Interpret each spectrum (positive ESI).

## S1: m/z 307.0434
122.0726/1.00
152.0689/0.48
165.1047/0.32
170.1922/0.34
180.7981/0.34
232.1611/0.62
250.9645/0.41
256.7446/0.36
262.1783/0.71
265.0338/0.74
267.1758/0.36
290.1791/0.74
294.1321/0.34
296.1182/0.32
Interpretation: Tentative composition C14H11O8+. Much of the strong signal is not assigned to this ion. Elutes at 6.7 min. Energy setting: 15.

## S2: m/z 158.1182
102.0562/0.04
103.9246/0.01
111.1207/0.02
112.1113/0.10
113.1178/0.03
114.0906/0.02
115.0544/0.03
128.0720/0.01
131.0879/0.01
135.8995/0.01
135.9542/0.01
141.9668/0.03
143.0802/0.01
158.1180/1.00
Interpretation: Tentative composition C8H16NO2+. This scan alone may not settle the call. Elutes at 6.9 min. Energy setting: 15.
Assigned peaks: 102.0562 C4H8NO2+ (loss of C4H8); 112.1113 C7H14N+ (loss of CH2O2); 114.0906 C6H12NO+ (loss of C2H4O); 128.0720 C6H10NO2+ (loss of C2H6); 158.1180 precursor

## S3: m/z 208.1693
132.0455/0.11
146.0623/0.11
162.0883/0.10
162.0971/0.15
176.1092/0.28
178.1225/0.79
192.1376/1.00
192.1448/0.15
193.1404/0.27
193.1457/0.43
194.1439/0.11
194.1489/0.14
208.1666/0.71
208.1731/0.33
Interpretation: Tentative composition C13H22NO+. This scan alone may not settle the call. The spectrum may be mixed. Elutes at 7.0 min. Energy setting: 15.
Assigned peaks: 178.1225 C11H16NO+ (loss of C2H6); 192.1376 C12H18NO+ (loss of CH4); 193.1457 C12H19NO+•

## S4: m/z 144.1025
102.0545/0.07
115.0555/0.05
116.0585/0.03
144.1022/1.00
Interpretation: Tentative composition C7H14NO2+. This scan alone may not settle the call. Elutes at 7.0 min. Energy setting: 15.

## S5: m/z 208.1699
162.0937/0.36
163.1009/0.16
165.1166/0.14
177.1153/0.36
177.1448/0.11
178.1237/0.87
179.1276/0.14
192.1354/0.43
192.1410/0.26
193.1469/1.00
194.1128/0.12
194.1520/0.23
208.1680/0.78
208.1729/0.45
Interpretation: Tentative composition C13H22NO+. This scan alone may not settle the call. Elutes at 7.1 min. Energy setting: 15.

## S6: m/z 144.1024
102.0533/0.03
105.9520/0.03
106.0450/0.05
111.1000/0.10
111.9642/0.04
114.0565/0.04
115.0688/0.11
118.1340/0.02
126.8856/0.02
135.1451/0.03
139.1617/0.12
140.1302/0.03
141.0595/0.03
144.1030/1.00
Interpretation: Tentative composition C7H14NO2+. This scan alone may not settle the call. Elutes at 7.3 min. Energy setting: 15.

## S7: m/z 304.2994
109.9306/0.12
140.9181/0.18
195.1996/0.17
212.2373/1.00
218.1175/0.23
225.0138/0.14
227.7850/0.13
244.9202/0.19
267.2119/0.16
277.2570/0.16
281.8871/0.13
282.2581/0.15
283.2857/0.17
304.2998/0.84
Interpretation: Tentatively Benzododecinium, CCCCCCCCCCCC[N+](C)(C)Cc1ccccc1 or a related isomer (C21H38N, [M]+). Much of the strong signal is not assigned to this ion. Elutes at 7.3 min. Energy setting: 15.

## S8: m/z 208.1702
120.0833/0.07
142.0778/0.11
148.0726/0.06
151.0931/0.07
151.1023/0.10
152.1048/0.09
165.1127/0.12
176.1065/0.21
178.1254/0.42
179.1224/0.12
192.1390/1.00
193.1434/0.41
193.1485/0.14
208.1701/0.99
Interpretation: Tentative composition C13H22NO+. This scan alone may not settle the call. Elutes at 7.4 min. Energy setting: 15.

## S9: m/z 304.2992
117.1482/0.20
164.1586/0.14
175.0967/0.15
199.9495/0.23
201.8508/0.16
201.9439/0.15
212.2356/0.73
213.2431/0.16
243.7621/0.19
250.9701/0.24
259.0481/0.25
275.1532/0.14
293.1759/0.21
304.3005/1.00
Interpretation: Tentative composition C21H38N+. Much of the strong signal is not assigned to this ion. Elutes at 7.6 min. Energy setting: 15.

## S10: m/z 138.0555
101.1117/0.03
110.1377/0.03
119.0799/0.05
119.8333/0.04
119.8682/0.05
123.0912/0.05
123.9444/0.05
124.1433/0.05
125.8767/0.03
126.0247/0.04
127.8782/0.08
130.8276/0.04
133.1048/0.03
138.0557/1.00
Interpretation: Tentative composition C7H8NO2+. This scan alone may not settle the call. Elutes at 7.8 min. Energy setting: 15.

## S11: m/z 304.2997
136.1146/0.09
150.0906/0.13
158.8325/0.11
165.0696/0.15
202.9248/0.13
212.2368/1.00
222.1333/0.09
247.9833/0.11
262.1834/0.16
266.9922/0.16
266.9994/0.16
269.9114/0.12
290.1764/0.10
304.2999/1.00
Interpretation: Tentatively Benzododecinium, CCCCCCCCCCCC[N+](C)(C)Cc1ccccc1 or a related isomer (C21H38N, [M]+). Elutes at 7.9 min. Energy setting: 15.

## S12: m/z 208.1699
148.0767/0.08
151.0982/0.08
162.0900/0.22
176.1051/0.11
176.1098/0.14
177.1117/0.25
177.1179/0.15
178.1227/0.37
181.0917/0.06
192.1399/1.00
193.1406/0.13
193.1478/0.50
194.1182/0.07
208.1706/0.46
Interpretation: Tentative composition C13H22NO+. Elutes at 7.9 min. Energy setting: 15.
Assigned peaks: 178.1227 C11H16NO+ (loss of C2H6); 192.1399 C12H18NO+ (loss of CH4); 193.1478 C12H19NO+•; 208.1706 precursor
Ranked candidates for C13H21NO [M+H]+: 0.14 CC(C)(C)c1ccc(O)c(C(C)(C)C)n1 (in silico); 0.86 not listed

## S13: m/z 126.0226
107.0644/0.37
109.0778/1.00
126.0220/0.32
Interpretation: Tentative composition C2H8NO3S+. This scan alone may not settle the call. Much of the strong signal is not assigned to this ion. Elutes at 7.9 min. Energy setting: 15.

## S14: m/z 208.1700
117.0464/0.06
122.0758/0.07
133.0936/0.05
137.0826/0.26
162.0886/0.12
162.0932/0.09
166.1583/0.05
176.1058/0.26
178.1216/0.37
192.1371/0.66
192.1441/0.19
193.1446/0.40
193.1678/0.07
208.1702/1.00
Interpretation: Tentative composition C13H22NO+. This scan alone may not settle the call. Elutes at 8.4 min. Energy setting: 15.

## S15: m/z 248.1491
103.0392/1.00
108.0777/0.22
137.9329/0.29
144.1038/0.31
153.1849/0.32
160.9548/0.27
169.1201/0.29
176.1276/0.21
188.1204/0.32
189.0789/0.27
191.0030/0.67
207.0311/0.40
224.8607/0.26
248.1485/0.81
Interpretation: Tentative composition C11H22NO5+. Much of the strong signal is not assigned to this ion. Elutes at 8.4 min. Energy setting: 15.

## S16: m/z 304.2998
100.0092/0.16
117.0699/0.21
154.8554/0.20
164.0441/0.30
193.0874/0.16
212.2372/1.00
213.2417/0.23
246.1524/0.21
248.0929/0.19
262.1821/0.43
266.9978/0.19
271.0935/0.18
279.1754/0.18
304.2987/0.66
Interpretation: Tentatively Benzododecinium, CCCCCCCCCCCC[N+](C)(C)Cc1ccccc1 or a related isomer (C21H38N, [M]+). Much of the strong signal is not assigned to this ion. Elutes at 8.4 min. Energy setting: 15.

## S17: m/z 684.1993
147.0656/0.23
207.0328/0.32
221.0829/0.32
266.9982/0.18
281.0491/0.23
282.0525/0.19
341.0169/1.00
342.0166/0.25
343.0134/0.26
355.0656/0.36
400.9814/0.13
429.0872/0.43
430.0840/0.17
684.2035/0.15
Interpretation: Likely siloxane background ion. Elutes at 8.7 min. Energy setting: 15.

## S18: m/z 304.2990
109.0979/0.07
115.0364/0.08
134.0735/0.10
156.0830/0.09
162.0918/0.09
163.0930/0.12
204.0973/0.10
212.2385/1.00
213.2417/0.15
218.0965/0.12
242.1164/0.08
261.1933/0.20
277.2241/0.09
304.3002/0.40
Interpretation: Tentatively Benzododecinium, CCCCCCCCCCCC[N+](C)(C)Cc1ccccc1 or a related isomer (C21H38N, [M]+). Likely class: Benzene and substituted derivatives. Elutes at 8.8 min. Energy setting: 15.
Assigned peaks: 212.2385 C14H30N+ (loss of C7H8); 304.3002 precursor
Ranked candidates for C21H38N [M]+: 0.57 Benzododecinium, CCCCCCCCCCCC[N+](C)(C)Cc1ccccc1; 0.43 not listed

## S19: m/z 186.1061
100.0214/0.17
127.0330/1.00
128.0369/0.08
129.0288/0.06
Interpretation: Tentative composition C8H16N3S+. The call may need more than this one scan. Elutes at 8.8 min. Energy setting: 15.
Assigned peaks: 100.0214 C4H6NS+ (loss of C4H10N2); 127.0330 C5H7N2S+ (loss of C3H9N)

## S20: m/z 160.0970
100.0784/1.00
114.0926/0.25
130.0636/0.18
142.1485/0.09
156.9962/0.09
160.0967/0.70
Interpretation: Tentative composition C7H14NO3+. Elutes at 8.9 min. Energy setting: 15.

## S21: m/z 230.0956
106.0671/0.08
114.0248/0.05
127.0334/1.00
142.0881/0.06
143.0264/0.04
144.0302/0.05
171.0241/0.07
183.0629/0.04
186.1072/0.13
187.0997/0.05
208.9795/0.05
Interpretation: The ion is C9H16N3O2S+. Likely class: Carboxylic acids and derivatives. This scan alone may not settle the call. Elutes at 9.1 min. Energy setting: 15.
Assigned peaks: 127.0334 C5H7N2S+; 186.1072 C8H16N3S+ (loss of CO2)

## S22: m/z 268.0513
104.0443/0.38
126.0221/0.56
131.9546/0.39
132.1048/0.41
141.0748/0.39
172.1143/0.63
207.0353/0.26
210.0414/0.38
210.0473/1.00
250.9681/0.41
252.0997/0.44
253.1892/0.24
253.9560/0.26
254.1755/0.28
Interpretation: Tentative composition C9H15KN3O2S+. This ion alone may not settle the call. Much of the strong signal is not assigned to this ion. Elutes at 9.1 min. Energy setting: 15.

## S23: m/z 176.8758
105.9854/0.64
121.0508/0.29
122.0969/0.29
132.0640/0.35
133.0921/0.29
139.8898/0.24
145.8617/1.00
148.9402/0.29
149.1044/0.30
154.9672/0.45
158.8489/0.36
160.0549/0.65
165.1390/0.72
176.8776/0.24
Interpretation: Unassigned. Elutes at 9.2 min. Energy setting: 15.

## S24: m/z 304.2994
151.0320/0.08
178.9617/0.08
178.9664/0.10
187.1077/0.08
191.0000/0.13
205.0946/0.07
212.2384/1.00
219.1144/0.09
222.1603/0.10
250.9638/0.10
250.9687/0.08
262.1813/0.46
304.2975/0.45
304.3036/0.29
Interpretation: Tentatively Benzododecinium, CCCCCCCCCCCC[N+](C)(C)Cc1ccccc1 or a related isomer (C21H38N, [M]+). Likely class: Benzene and substituted derivatives. Elutes at 9.3 min. Energy setting: 15.
Assigned peaks: 212.2384 C14H30N+ (loss of C7H8); 304.2975 precursor; 304.3036 precursor
Ranked candidates for C21H38N [M]+: 0.57 Benzododecinium, CCCCCCCCCCCC[N+](C)(C)Cc1ccccc1; 0.43 not listed

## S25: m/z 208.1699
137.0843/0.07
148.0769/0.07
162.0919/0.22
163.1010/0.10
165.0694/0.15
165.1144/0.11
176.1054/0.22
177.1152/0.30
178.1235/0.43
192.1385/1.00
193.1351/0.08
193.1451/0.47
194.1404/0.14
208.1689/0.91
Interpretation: Tentative composition C13H22NO+. Elutes at 9.3 min. Energy setting: 15.
Assigned peaks: 165.1144 C10H15NO+•; 178.1235 C11H16NO+ (loss of C2H6); 192.1385 C12H18NO+ (loss of CH4); 193.1451 C12H19NO+•; 208.1689 precursor
Ranked candidates for C13H21NO [M+H]+: 0.13 CC(C)(C)c1ccc(O)c(C(C)(C)C)n1 (in silico); 0.87 not listed

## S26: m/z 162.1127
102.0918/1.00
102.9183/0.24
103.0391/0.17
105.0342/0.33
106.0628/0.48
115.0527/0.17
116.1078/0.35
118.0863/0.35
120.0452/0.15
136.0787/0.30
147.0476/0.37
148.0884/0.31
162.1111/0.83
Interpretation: Precursor loses CH2O2 to 116.1078, C3H9N to 103.0391, C2H4O2 to 102.0918. By mass alone: 118.0863 C5H12NO2+, 116.1078 C6H14NO+, 103.0391 C4H7O3+. Elutes at 9.5 min. Energy setting: 15.

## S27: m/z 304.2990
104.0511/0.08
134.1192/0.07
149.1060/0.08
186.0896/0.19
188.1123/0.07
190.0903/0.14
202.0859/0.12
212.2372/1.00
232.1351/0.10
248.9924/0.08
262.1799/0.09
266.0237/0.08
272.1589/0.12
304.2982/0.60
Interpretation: Tentatively Benzododecinium, CCCCCCCCCCCC[N+](C)(C)Cc1ccccc1 or a related isomer (C21H38N, [M]+). Likely class: Benzene and substituted derivatives. Elutes at 9.6 min. Energy setting: 15.
Assigned peaks: 212.2372 C14H30N+ (loss of C7H8); 304.2982 precursor
Ranked candidates for C21H38N [M]+: 0.57 Benzododecinium, CCCCCCCCCCCC[N+](C)(C)Cc1ccccc1; 0.43 not listed

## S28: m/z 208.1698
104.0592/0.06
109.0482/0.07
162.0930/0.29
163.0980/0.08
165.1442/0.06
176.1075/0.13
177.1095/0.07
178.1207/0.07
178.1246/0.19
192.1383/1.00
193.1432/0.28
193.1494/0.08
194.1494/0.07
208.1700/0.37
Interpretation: Tentative composition C13H22NO+. This scan alone may not settle the call. Elutes at 9.7 min. Energy setting: 15.
Assigned peaks: 192.1383 C12H18NO+ (loss of CH4); 208.1700 precursor

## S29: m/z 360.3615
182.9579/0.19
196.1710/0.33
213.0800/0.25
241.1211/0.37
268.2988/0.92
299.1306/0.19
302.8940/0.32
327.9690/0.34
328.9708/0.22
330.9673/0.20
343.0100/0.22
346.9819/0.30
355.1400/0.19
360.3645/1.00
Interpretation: Tentatively Cetalkonium, CCCCCCCCCCCCCCCC[N+](C)(C)Cc1ccccc1 or a related isomer (C25H46N, [M]+). Much of the strong signal is not assigned to this ion. Elutes at 9.8 min. Energy setting: 15.

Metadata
Acquired on: Waters SYNAPT G2-S
